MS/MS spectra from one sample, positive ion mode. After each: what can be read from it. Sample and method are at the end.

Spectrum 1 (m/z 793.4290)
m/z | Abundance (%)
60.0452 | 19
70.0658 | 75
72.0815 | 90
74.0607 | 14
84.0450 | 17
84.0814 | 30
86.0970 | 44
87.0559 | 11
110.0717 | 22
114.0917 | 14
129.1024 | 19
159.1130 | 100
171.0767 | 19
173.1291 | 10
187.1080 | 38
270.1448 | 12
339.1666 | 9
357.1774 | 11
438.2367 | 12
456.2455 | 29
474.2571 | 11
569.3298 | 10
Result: Small ions: 173.1291 C8H17N2O2+, 171.0767 C7H11N2O3+, 114.0917 C6H12NO+, 110.0717 C5H8N3+, 87.0559 C3H7N2O+, 86.0970 C5H12N+, 84.0814 C5H10N+, 84.0450 C4H6NO+, 74.0607 C3H8NO+, 72.0815 C4H10N+, 70.0658 C4H8N+, 60.0452 C2H6NO+. Often a marker: 110.0717 (histidine immonium), 86.0970 (leucine or isoleucine immonium), 84.0814 (lysine or pipecolate immonium); isomers are possible. No formula scored well. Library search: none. Observed at 2.3 min.

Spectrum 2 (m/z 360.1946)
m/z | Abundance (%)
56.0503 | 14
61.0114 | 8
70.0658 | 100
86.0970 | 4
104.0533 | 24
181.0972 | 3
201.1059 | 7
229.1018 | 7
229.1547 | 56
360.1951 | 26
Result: C16H30N3O4S+; most likely C16H29N3O4S as [M+H]+. No structure assigned. Class: Carboxylic acids and derivatives. (p = 0.90). Observed at 2.3 min.
Annotated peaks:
  56.0503 C3H6N+
  61.0114 C2H5S+
  70.0658 C4H8N+
  104.0533 C4H10NS+
  201.1059 C9H17N2OS+ (C7H13NO3 lost)
  229.1018 C10H17N2O2S+ (C6H13NO2 lost)
  229.1547 C11H21N2O3+ (C5H9NOS lost)
  360.1951 precursor
Chance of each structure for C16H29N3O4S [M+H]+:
  20% Met-Pro-Leu, CSCCC(N)C(=O)N1CCCC1C(=O)NC(CC(C)C)C(=O)O
  17% Met-Pro-Ile, CCC(C)C(NC(=O)C1CCCN1C(=O)C(N)CCSC)C(=O)O
  63% none of these

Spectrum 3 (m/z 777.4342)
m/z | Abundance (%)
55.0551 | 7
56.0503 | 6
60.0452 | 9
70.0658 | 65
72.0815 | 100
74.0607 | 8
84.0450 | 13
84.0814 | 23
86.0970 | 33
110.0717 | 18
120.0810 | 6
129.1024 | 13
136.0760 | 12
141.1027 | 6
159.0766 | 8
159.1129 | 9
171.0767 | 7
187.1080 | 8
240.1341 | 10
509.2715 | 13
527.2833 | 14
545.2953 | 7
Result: Small ions: 171.0767 C7H11N2O3+, 159.0766 C6H11N2O3+, 141.1027 C7H13N2O+, 136.0760 C8H10NO+, 120.0810 C8H10N+, 110.0717 C5H8N3+, 86.0970 C5H12N+, 84.0814 C5H10N+, 84.0450 C4H6NO+, 74.0607 C3H8NO+, 72.0815 C4H10N+, 70.0658 C4H8N+, 60.0452 C2H6NO+, 56.0503 C3H6N+, 55.0551 C4H7+. Often a marker: 110.0717 (histidine immonium), 86.0970 (leucine or isoleucine immonium), 84.0814 (lysine or pipecolate immonium); isomers are possible. No formula scored well. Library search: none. Observed at 2.3 min.

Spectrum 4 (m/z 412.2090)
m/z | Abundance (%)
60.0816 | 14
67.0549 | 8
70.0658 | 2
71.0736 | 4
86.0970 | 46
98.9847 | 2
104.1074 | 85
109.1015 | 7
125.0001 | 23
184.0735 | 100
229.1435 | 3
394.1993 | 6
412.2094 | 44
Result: A weak lead: LPC 9:1;O, C17H34NO8P, [M+H]+. (p = 0.76). Observed at 2.3 min.
Annotated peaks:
  60.0816 C3H10N+
  67.0549 C5H7+
  86.0970 C5H12N+
  104.1074 C5H14NO+
  109.1015 C8H13+
  125.0001 C2H6O4P+
  184.0735 C5H15NO4P+
  394.1993 C17H33NO7P+ (H2O lost)
  412.2094 precursor

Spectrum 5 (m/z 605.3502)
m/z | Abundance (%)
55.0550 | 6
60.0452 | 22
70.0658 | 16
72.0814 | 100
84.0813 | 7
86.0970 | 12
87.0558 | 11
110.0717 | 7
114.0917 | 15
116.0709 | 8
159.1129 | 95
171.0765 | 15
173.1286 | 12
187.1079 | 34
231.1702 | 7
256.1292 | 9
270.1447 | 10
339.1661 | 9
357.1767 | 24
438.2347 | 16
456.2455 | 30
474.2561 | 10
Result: C26H49N6O10+; most likely C26H48N6O10 as [M+H]+. No structure assigned. (p = 0.85). Observed at 2.3 min.
Annotated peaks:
  55.0550 C4H7+
  60.0452 C2H6NO+
  70.0658 C4H8N+
  72.0814 C4H10N+
  84.0813 C5H10N+
  86.0970 C5H12N+
  87.0558 C3H7N2O+
  110.0717 C5H8N3+
  114.0917 C6H12NO+
  116.0709 C5H10NO2+
  159.1129 C7H15N2O2+
  171.0765 C7H11N2O3+
  173.1286 C8H17N2O2+
  187.1079 C8H15N2O3+
  270.1447 C10H18N6O3+•
  339.1661 C14H27O9+
  357.1767 C14H29O10+
  438.2347 C19H36NO10+ (C7H13N5 lost)
  456.2455 C20H34N5O7+ (C6H15NO3 lost)
  474.2561 C20H36N5O8+ (C6H13NO2 lost)

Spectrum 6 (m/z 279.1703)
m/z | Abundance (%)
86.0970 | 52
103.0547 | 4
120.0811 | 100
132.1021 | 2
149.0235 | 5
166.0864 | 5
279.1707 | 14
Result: Tentatively H-Phe-Leu-OH, CC(C)CC(NC(=O)C(N)Cc1ccccc1)C(=O)O or a related isomer (C15H22N2O3, [M+H]+). Class: Carboxylic acids and derivatives. (p = 0.55). Observed at 2.3 min.
Annotated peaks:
  86.0970 C5H12N+ (C10H11NO3 lost)
  120.0811 C8H10N+ (C7H13NO3 lost)
  149.0235 C8H5O3+ (C7H18N2 lost)
  166.0864 C9H12NO2+ (C6H11NO lost)
  279.1707 precursor

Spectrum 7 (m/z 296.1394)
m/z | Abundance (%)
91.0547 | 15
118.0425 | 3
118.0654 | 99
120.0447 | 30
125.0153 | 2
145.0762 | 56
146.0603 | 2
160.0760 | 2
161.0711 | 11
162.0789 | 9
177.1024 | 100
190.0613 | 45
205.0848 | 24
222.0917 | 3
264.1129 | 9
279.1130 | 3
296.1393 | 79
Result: Tentative formulas, best first: C17H18N3O2+, score 0.86. If right, neutral C17H17N3O2, [M+H]+. Assuming C17H18N3O2+: assigned ions: 190.0613 C9H8N3O2+, 177.1024 C10H13N2O+, 161.0711 C9H9N2O+, 145.0762 C9H9N2+, 120.0447 C7H6NO+, 118.0654 C8H8N+, 91.0547 C7H7+. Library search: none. Observed at 2.3 min.

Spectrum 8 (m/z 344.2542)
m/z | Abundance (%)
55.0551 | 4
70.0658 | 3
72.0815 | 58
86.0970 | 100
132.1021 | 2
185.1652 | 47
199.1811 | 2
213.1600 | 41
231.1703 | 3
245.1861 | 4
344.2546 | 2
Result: Tentatively Val-Leu-Ile, CCC(C)C(NC(=O)C(CC(C)C)NC(=O)C(N)C(C)C)C(=O)O or a related isomer (C17H33N3O4, [M+H]+). Class: Polypeptides. (p = 0.52). Observed at 2.4 min.
Annotated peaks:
  55.0551 C4H7+
  72.0815 C4H10N+
  86.0970 C5H12N+
  185.1652 C10H21N2O+ (C7H13NO3 lost)
  213.1600 C11H21N2O2+ (C6H13NO2 lost)
  245.1861 C12H25N2O3+ (C5H9NO lost)
  344.2546 precursor
Chance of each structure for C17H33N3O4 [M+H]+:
  6% Val-Ile-Ile, CCC(C)C(NC(=O)C(NC(=O)C(N)C(C)C)C(C)CC)C(=O)O
  4% Val-Ile-Leu, CCC(C)C(NC(=O)C(N)C(C)C)C(=O)NC(CC(C)C)C(=O)O
  3% Val-Leu-Ile, CCC(C)C(NC(=O)C(CC(C)C)NC(=O)C(N)C(C)C)C(=O)O
  87% none of these

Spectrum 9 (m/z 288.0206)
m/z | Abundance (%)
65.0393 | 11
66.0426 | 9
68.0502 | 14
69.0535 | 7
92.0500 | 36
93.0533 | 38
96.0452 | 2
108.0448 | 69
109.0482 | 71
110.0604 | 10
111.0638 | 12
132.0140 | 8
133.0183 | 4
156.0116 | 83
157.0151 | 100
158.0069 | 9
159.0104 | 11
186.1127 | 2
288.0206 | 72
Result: Composition C10H11ClN3O3S+; not identified further. (p = 0.92). Observed at 2.4 min.
Annotated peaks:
  65.0393 C5H5+
  68.0502 C4H6N+
  92.0500 C6H6N+ (C4H5ClN2O3S lost)
  108.0448 C6H6NO+ (C4H5ClN2O2S lost)
  110.0604 C6H8NO+ (C4H3ClN2O2S lost)
  156.0116 C6H6NO2S+ (C4H5ClN2O lost)
  159.0104 C4H5N3O2S+•
  288.0206 precursor

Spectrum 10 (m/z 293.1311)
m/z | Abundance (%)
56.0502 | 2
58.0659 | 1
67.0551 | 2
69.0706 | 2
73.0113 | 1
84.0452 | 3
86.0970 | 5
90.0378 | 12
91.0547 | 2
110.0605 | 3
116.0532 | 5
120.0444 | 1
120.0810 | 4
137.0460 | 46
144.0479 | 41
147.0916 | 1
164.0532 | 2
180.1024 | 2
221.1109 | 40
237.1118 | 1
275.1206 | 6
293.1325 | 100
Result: Best ion formula, uncertain: C15H21N2O2S+. (p = 0.64). Observed at 2.4 min.
Annotated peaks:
  56.0502 C3H6N+
  84.0452 C4H6NO+
  86.0970 C5H12N+
  90.0378 C3H8NS+
  91.0547 C7H7+
  110.0605 C6H8NO+ (C9H13NOS lost)
  116.0532 C5H10NS+ (C10H11NO2 lost)
  120.0810 C8H10N+ (C7H11NO2S lost)
  144.0479 C6H10NOS+ (C9H11NO lost)
  180.1024 C10H14NO2+ (C5H7NS lost)
  221.1109 C12H17N2S+ (C3H4O2 lost)
  293.1325 precursor

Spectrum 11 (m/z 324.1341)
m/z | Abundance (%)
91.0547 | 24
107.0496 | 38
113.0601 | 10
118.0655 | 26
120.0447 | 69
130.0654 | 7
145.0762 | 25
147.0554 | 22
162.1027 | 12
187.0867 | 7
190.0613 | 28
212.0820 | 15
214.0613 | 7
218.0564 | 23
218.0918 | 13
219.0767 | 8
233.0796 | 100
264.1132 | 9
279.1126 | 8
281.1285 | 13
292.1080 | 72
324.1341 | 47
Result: Composition C18H18N3O3+; not identified further. A better scan would help confirm this. (p = 0.93). Observed at 2.4 min.
Annotated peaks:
  91.0547 C7H7+
  107.0496 C7H7O+
  113.0601 C6H9O2+
  118.0655 C8H8N+
  120.0447 C7H6NO+
  130.0654 C9H8N+ (C9H10N2O3 lost)
  145.0762 C9H9N2+ (C9H9NO3 lost)
  147.0554 C8H7N2O+ (C10H11NO2 lost)
  162.1027 C9H12N3+ (C9H6O3 lost)
  187.0867 C11H11N2O+ (C7H7NO2 lost)
  190.0613 C9H8N3O2+ (C9H10O lost)
  212.0820 C12H10N3O+ (C6H8O2 lost)
  214.0613 C11H8N3O2+ (C7H10O lost)
  218.0564 C10H8N3O3+ (C8H10 lost)
  219.0767 C11H11N2O3+ (C7H7N lost)
  233.0796 C11H11N3O3+•
  264.1132 C16H14N3O+ (C2H4O2 lost)
  281.1285 C17H17N2O2+ (HNCO lost)
  292.1080 C17H14N3O2+ (CH4O lost)
  324.1341 precursor

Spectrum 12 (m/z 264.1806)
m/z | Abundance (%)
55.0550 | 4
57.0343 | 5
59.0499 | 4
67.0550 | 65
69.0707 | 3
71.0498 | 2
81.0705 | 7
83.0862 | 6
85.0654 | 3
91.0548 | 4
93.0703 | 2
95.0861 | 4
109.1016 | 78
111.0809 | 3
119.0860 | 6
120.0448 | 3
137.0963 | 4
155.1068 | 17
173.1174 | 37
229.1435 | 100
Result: A weak lead: MG 9:1;O, C12H22O5, [M+NH4]+. (p = 0.56). Observed at 2.4 min.
Annotated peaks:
  55.0550 C4H7+
  57.0343 C3H5O+
  67.0550 C5H7+ (C7H19NO5 lost)
  81.0705 C6H9+ (C6H17NO5 lost)
  83.0862 C6H11+ (C6H15NO5 lost)
  95.0861 C7H11+ (C5H15NO5 lost)
  109.1016 C8H13+ (C4H13NO5 lost)
  119.0860 C9H11+ (C3H15NO5 lost)
  137.0963 C9H13O+ (C3H13NO4 lost)
  155.1068 C9H15O2+ (C3H11NO3 lost)
  173.1174 C9H17O3+ (C3H9NO2 lost)
  229.1435 C12H21O4+ (H2O + NH3 lost)

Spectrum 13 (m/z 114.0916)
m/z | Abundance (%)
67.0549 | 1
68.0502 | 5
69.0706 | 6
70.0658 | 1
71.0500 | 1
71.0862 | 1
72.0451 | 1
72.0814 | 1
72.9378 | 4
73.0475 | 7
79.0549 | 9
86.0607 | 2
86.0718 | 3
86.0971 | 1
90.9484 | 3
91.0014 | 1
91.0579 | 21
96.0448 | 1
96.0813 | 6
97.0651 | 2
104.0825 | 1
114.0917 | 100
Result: C6H12NO+; most likely C6H11NO as [M+H]+. No structure assigned. Observed at 2.4 min.

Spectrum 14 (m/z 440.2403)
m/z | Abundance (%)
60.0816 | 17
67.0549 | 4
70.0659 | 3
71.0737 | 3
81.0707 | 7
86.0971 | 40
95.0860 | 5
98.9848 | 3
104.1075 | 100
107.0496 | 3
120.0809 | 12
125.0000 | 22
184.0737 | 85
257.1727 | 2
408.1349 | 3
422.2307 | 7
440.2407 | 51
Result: A weak lead: PC 11:0, C19H38NO8P, [M+H]+. (p = 0.95). Observed at 2.5 min.
Annotated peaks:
  60.0816 C3H10N+
  81.0707 C6H9+
  86.0971 C5H12N+
  95.0860 C7H11+
  104.1075 C5H14NO+
  120.0809 C8H10N+
  125.0000 C2H6O4P+
  184.0737 C5H15NO4P+
  422.2307 C19H37NO7P+ (H2O lost)
  440.2407 precursor

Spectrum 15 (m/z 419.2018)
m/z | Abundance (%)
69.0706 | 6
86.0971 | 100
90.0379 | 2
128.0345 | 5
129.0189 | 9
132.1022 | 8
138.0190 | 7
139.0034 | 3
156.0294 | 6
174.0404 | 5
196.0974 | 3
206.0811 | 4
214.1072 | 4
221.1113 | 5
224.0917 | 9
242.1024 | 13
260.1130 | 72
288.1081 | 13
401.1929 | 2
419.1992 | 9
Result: Tentative formulas, best first: C18H31N2O9+, score 0.77. If right, neutral C18H30N2O9, [M+H]+. Assuming C18H31N2O9+: fragments: 288.1081 C12H18NO7+, 260.1130 C11H18NO6+, 242.1024 C11H16NO5+, 206.0811 C11H12NO3+, 174.0404 C6H8NO5+, 156.0294 C6H6NO4+, 138.0190 C6H4NO3+, 132.1022 C6H14NO2+, 129.0189 C5H5O4+, 128.0345 C5H6NO3+, 86.0971 C5H12N+, 69.0706 C5H9+. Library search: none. Observed at 2.5 min.

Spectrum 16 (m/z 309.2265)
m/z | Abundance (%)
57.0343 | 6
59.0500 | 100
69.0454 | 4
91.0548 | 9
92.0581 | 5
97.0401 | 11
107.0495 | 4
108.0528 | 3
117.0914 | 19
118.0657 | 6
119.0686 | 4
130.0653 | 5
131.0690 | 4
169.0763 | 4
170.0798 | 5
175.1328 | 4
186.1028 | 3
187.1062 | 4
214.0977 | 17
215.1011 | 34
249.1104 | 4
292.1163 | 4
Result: C15H33O6+; most likely C15H32O6 as [M+H]+. No structure assigned. A better scan would help confirm this. (p = 0.84). Observed at 2.5 min.
Annotated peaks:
  57.0343 C3H5O+
  59.0500 C3H7O+
  91.0548 C7H7+
  117.0914 C6H13O2+ (C9H20O4 lost)
  175.1328 C9H19O3+ (C6H14O3 lost)
Chance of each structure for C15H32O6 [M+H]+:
  30% PPG (5), CC(O)COC(C)COC(C)COC(C)COC(C)CO
  19% CC(O)COC(C)COCC(C)OCC(C)OCC(C)O
  4% CC(O)COCC(C)OC(C)COCC(C)OC(C)CO
  47% none of these

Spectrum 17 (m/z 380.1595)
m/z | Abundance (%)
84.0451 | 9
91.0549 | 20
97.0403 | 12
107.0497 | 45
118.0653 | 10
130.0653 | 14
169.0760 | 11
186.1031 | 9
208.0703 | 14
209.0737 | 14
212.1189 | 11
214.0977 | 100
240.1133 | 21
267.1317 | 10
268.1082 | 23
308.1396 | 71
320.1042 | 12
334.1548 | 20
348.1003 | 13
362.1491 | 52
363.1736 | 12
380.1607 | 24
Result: Best ion formula, uncertain: C21H22N3O4+. (p = 0.53). Observed at 2.5 min.
Annotated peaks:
  84.0451 C4H6NO+
  91.0549 C7H7+
  97.0403 C4H5N2O+
  107.0497 C7H7O+
  118.0653 C8H8N+
  130.0653 C9H8N+
  169.0760 C11H9N2+
  186.1031 C11H12N3+ (C10H10O4 lost)
  212.1189 C13H14N3+ (C8H8O4 lost)
  214.0977 C12H12N3O+ (C9H10O3 lost)
  240.1133 C14H14N3O+ (C7H8O3 lost)
  268.1082 C15H14N3O2+ (C6H8O2 lost)
  308.1396 C18H18N3O2+ (C3H4O2 lost)
  320.1042 C18H14N3O3+ (C3H8O lost)
  380.1607 precursor

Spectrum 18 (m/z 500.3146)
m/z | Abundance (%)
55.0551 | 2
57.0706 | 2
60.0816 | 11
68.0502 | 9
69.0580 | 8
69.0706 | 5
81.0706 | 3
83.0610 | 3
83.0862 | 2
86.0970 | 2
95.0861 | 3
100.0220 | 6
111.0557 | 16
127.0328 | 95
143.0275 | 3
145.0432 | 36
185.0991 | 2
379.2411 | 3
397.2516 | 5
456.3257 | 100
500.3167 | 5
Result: Small ions: 111.0557 C5H7N2O+, 68.0502 C4H6N+, 60.0816 C3H10N+. Tentative formulas, best first: C25H46N3O5S+, score 0.37. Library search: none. Observed at 2.5 min.

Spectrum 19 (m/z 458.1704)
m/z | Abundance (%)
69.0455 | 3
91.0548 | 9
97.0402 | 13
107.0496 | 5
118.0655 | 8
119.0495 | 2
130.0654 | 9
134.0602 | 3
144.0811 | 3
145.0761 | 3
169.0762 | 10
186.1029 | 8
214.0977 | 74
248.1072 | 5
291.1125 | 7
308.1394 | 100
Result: Best ion formula, uncertain: C26H24N3O5+. (p = 0.64). Observed at 2.5 min.
Annotated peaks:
  91.0548 C7H7+
  97.0402 C4H5N2O+
  107.0496 C7H7O+
  118.0655 C8H8N+
  130.0654 C9H8N+
  169.0762 C11H9N2+
  186.1029 C11H12N3+
  214.0977 C12H12N3O+
  248.1072 C17H14NO+
  308.1394 C18H18N3O2+ (C8H6O3 lost)

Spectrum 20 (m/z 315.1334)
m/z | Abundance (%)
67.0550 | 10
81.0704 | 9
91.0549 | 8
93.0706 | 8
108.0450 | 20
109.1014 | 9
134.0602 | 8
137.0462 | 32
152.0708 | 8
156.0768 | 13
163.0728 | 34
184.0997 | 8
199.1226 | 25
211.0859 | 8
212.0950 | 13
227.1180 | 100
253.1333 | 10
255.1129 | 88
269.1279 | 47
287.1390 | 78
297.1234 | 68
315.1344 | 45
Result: Tentatively C=CC1=C(C)C(=O)NC1=Cc1[nH]c(C=O)c(CCC(=O)O)c1C or a related isomer (C17H18N2O4, [M+H]+). Class: Tetrapyrroles and derivatives. (p = 0.51). Observed at 2.5 min.
Annotated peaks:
  67.0550 C5H7+
  81.0704 C6H9+
  91.0549 C7H7+
  93.0706 C7H9+
  108.0450 C6H6NO+
  109.1014 C8H13+
  134.0602 C8H8NO+ (C9H11NO3 lost)
  152.0708 C8H10NO2+ (C9H9NO2 lost)
  163.0728 C5H11N2O4+ (C12H8 lost)
  212.0950 C13H12N2O+•
  227.1180 C14H15N2O+ (C3H4O3 lost)
  255.1129 C15H15N2O2+ (C2H4O2 lost)
  287.1390 C16H19N2O3+ (CO lost)
  297.1234 C17H17N2O3+ (H2O lost)
  315.1344 precursor
Chance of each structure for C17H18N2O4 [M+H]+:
  41% C=CC1=C(C)C(=O)NC1=Cc1[nH]c(C=O)c(CCC(=O)O)c1C
  23% C=CC1=C(C)C(=Cc2[nH]c(C=O)c(CCC(=O)O)c2C)NC1=O
  36% none of these

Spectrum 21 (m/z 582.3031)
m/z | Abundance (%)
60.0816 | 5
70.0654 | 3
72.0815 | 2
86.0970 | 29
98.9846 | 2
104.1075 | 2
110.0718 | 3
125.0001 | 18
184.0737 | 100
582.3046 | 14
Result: Small ions: 86.0970 C5H12N+, 60.0816 C3H10N+. Tentative formulas, best first: C31H45NNaO8+, score 0.34. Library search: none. Observed at 2.5 min.

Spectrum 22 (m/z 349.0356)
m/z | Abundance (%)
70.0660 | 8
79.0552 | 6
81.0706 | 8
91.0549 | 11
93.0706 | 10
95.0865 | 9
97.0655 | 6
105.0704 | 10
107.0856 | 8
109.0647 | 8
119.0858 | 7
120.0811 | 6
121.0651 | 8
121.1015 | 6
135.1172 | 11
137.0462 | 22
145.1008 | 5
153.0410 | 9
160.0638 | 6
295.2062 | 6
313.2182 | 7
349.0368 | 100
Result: Small ions: 137.0462 C5H5N4O+, 135.1172 C10H15+, 121.1015 C9H13+, 121.0651 C8H9O+, 120.0811 C8H10N+, 119.0858 C9H11+, 107.0856 C8H11+, 105.0704 C8H9+, 97.0655 C6H9O+, 95.0865 C7H11+, 93.0706 C7H9+, 91.0549 C7H7+, 81.0706 C6H9+, 79.0552 C6H7+, 70.0660 C4H8N+. Often a marker: 120.0811 (phenylalanine immonium), 91.0549 (benzyl or tropylium), 70.0660 (proline immonium); isomers are possible. No formula scored well. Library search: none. Observed at 2.5 min.

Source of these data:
Species: Mus musculus
MS platform: Q Exactive Plus
Preparation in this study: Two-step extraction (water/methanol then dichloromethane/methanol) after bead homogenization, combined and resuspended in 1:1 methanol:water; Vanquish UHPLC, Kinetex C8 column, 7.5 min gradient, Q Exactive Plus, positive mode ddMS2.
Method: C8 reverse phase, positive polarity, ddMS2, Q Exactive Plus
Material: lung tissue
Health: influenza
Extract: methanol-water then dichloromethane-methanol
Treatment: influenza A virus infection
Dataset: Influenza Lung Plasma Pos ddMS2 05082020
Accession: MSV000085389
